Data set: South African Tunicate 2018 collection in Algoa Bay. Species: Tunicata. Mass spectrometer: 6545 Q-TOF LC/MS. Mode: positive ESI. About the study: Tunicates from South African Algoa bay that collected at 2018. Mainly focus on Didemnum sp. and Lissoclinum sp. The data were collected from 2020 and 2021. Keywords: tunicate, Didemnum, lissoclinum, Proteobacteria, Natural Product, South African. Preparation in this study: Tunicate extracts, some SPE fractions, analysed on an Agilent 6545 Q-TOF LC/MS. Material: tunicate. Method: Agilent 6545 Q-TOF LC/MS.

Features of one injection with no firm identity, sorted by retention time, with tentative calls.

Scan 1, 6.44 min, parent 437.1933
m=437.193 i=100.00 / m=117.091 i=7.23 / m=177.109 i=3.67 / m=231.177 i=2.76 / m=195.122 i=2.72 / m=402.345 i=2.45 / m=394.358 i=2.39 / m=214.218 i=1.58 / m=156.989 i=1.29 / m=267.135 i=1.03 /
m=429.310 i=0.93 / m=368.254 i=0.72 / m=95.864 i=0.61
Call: Ion formula probably C24H30NaO6+. A better scan would help confirm this.

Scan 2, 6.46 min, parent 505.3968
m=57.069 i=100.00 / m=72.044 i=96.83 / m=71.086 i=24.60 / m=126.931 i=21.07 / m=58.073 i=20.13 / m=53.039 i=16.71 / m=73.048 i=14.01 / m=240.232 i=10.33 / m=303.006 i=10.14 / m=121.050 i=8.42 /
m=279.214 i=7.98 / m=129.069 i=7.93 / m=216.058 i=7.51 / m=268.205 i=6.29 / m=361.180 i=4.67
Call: By mass alone: 129.069 C10H9+, 72.044 C3H6NO+, 57.069 C4H9+, 53.039 C4H5+. No formula scored well. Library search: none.

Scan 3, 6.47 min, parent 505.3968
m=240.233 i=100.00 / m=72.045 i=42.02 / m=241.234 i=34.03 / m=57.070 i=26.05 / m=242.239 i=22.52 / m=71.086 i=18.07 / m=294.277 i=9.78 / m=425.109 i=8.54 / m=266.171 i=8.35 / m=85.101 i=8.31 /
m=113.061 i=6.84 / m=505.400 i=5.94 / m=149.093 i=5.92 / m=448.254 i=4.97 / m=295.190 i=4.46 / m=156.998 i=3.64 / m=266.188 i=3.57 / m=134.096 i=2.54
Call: By mass alone: 85.101 C6H13+, 72.045 C3H6NO+, 71.086 C5H11+, 57.070 C4H9+. No formula scored well. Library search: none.
